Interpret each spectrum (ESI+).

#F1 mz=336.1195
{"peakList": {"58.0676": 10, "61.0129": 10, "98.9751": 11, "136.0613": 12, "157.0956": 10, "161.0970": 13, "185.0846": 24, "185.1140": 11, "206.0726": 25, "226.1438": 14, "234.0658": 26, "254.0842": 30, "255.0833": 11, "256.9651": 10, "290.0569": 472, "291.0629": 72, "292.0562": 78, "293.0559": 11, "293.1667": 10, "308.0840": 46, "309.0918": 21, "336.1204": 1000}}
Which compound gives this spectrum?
Ion formula probably C18H19NNaO4+. This scan alone may not settle the call. Retention 328 s.

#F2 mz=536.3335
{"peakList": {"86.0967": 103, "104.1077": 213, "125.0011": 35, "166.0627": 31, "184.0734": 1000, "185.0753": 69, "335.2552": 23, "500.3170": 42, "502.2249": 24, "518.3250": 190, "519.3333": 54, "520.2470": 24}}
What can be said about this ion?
A weak lead: LPC 18:2;O, C26H50NO8P, [M+H]+. Retention 314 s.
Peak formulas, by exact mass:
  86.0967: C5H12N+
  104.1077: C5H14NO+
  518.3250: C26H49NO7P+ loss of H2O

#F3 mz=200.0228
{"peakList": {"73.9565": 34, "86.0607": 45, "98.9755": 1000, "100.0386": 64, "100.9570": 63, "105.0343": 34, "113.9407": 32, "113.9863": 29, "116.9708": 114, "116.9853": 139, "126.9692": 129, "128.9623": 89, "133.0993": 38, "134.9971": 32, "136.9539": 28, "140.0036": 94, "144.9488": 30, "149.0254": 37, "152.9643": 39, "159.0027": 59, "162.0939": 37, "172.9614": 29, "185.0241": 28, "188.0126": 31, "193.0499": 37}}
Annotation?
Likely inorganic or metal-containing ion. Retention 320 s.

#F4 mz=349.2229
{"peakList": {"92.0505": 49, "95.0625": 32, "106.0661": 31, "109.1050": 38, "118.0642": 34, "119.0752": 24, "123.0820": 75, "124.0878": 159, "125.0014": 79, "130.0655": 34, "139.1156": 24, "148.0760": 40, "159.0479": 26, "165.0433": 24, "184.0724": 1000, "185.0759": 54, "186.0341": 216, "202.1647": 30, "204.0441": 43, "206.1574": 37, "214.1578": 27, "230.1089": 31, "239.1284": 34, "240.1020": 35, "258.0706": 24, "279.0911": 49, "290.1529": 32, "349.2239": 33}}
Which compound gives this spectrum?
Ranked ion formulas (unconfirmed): C18H29N4O3+ (score 0.16, explains 42%). Retention 354 s.

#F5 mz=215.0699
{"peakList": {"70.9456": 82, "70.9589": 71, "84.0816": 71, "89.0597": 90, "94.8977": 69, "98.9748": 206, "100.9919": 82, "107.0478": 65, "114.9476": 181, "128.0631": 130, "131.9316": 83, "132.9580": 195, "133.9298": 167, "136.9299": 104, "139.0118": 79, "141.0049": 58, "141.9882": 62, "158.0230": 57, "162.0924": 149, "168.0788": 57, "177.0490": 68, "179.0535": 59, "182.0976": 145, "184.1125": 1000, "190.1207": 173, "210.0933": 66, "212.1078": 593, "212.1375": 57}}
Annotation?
Ion formula probably C13H11O3+. The call may need more than this one scan. Some main peaks are unassigned, so the spectrum may be mixed. Retention 339 s.

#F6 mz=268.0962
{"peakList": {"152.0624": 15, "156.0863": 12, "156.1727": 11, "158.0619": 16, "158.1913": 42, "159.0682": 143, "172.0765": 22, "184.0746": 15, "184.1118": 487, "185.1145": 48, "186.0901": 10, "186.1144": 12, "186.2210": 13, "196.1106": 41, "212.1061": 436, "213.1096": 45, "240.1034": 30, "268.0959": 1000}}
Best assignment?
The ion is C16H14NO3+. Retention 333 s.
Ranked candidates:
  Coumarin 343, O=C(O)c1cc2cc3c4c(c2oc1=O)CCCN4CCC3 as [M+H-H2O]+, p=30%
  Cc1cc(=O)oc2c1c(=O)n1c3c(cccc23)CCC1 as [M+H]+, p=3%
  not listed, p=67%
Peak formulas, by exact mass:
  159.0682: C10H9NO+•
  172.0765: C11H10NO+ loss of C5H4O2
  184.1118: C13H14N+ loss of C3O3
  212.1061: C14H14NO+ loss of C2O2
  268.0959: C16H14NO3+ precursor

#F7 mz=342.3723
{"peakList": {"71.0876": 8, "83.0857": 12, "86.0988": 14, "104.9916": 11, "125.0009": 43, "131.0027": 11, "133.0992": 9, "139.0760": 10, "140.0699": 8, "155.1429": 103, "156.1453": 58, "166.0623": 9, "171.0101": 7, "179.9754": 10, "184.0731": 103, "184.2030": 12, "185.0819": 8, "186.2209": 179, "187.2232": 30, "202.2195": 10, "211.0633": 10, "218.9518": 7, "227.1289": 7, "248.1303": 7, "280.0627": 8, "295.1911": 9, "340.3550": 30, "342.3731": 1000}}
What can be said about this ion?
Fragments with one fitting formula: 139.0760 C8H11O2+, 83.0857 C6H11+. Retention 354 s.

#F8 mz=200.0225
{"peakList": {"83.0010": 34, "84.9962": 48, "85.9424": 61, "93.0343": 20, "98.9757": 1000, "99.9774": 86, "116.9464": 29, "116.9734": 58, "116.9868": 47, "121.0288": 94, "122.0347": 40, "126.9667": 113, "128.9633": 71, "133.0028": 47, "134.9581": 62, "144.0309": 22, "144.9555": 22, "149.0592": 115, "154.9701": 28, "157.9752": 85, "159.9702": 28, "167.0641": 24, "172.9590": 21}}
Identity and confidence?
Likely inorganic or metal-containing ion. Retention 348 s.

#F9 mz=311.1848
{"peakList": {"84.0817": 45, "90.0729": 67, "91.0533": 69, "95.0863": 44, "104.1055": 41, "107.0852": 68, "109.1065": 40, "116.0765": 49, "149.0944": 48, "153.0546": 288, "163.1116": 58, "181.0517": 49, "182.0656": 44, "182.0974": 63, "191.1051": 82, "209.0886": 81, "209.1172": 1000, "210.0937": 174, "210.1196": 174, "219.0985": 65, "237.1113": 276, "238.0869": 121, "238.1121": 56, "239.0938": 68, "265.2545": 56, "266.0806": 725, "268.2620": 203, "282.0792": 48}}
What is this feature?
Likely formula C17H26O5 ([M+H]+, ion C17H27O5+). Retention 324 s.
Ranked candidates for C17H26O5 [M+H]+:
  COCCCOc1cc(CC(C(=O)O)C(C)C)ccc1OC, p=23%
  not listed, p=77%
Peak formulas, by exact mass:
  91.0533: C7H7+
  95.0863: C7H11+
  107.0852: C8H11+
  153.0546: C8H9O3+ loss of C9H18O2
  163.1116: C11H15O+ loss of C6H12O4
  209.1172: C12H17O3+ loss of C5H10O2
  237.1113: C13H17O4+ loss of C4H10O

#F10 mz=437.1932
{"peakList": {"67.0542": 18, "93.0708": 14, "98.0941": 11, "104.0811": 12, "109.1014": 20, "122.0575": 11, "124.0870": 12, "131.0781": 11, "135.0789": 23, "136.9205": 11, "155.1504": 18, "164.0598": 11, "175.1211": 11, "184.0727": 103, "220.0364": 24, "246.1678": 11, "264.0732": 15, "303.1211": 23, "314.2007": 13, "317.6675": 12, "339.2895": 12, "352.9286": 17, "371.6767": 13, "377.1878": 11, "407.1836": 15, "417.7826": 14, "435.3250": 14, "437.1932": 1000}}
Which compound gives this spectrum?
Mass differences fit CH2O to 407.1836. Fragments with one fitting formula: 124.0870 C6H10N3+, 109.1014 C8H13+, 104.0811 C3H10N3O+, 93.0708 C7H9+, 67.0542 C5H7+. Retention 348 s.

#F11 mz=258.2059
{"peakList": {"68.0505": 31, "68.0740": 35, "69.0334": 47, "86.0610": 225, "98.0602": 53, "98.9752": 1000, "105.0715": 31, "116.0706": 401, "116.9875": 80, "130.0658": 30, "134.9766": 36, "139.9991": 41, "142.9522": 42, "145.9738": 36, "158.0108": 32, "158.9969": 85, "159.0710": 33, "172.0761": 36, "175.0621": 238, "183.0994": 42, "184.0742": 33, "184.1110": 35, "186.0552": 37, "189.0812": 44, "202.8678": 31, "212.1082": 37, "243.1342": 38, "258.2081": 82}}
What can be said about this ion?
Ion formula probably C14H28NO3+. This scan alone may not settle the call. Some main peaks are unassigned, so the spectrum may be mixed. Retention 341 s.

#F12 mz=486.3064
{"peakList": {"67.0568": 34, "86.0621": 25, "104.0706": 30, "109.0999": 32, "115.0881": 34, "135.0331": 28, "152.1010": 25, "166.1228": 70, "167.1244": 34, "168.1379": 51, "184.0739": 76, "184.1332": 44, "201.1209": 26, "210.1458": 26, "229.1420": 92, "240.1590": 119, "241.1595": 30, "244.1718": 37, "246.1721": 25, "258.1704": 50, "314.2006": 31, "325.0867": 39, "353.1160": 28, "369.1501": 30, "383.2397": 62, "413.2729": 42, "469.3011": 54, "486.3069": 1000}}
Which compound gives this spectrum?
Fragments with one fitting formula: 166.1228 C10H16NO+, 104.0706 C4H10NO2+. Retention 320 s.

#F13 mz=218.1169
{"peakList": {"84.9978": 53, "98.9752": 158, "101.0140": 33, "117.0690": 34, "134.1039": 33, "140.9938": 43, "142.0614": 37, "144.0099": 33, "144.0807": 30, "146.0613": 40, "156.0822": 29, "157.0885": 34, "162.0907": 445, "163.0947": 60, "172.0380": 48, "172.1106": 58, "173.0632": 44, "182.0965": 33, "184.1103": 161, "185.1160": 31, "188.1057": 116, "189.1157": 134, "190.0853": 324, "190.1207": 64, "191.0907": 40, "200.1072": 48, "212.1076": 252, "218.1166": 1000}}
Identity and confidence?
The ion is C13H16NO2+. This scan alone may not settle the call. Retention 341 s.

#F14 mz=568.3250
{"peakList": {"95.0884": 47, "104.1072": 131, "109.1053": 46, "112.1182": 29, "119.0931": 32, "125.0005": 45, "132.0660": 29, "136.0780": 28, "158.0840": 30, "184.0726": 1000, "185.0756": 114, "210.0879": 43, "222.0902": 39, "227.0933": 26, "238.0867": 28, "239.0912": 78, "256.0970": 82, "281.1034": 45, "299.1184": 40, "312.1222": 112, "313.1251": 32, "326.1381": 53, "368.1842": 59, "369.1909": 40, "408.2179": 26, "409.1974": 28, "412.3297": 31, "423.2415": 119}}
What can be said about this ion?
A weak lead: PC 18:1;O2, C26H50NO10P, [M+H]+. Retention 355 s.
Peak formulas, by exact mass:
  104.1072: C5H14NO+
  125.0005: C2H6O4P+
  210.0879: C7H17NO4P+
  239.0912: C12H15O5+
  256.0970: C15H14NO3+
  281.1034: C14H17O6+
  326.1381: C12H25NO7P+
  368.1842: C15H31NO7P+

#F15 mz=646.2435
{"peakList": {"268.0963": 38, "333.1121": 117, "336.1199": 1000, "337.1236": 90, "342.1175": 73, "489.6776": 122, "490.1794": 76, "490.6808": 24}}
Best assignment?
Ranked ion formulas (unconfirmed): C39H36NO8+ (score 0.23, explains 81%); C27H40N3O15+ (score 0.14, explains 84%). Retention 334 s.

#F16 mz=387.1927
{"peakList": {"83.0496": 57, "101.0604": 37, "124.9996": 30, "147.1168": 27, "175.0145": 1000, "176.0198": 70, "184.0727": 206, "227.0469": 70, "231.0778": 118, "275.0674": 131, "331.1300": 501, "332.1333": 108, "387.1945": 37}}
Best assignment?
Ion formula probably C19H32O6P+. Retention 343 s.

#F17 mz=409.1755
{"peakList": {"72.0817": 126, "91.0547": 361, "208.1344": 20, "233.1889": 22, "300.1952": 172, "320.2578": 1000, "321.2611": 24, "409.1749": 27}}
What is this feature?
Ion formula probably C21H26N2NaO5+. This ion alone may not settle the call. Some main peaks are unassigned, so the spectrum may be mixed. Retention 343 s.

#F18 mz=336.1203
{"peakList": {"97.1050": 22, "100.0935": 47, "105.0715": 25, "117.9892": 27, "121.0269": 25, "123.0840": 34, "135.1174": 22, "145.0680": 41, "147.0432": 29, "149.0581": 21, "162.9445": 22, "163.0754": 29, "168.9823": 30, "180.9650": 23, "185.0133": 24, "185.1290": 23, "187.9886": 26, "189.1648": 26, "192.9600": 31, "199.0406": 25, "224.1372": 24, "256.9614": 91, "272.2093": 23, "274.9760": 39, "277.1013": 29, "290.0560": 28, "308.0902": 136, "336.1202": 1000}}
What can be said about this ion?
Ion formula probably C18H19NNaO4+. Retention 350 s.

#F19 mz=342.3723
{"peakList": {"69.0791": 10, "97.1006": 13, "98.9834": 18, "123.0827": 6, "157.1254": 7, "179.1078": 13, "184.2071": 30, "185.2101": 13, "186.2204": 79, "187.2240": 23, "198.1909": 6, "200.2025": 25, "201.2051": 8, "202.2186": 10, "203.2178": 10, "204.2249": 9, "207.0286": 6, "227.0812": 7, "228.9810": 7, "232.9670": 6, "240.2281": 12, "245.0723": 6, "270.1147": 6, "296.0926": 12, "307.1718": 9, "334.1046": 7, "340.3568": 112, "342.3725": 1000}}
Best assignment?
Ion formula probably C22H48NO+. This scan alone may not settle the call. Retention 327 s.

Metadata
Acquired on: impact
This injection: run type: medium control; medium: Soothill artificial sputum medium; time: 72 h; setting: static 24-well plate, 37 C
Title: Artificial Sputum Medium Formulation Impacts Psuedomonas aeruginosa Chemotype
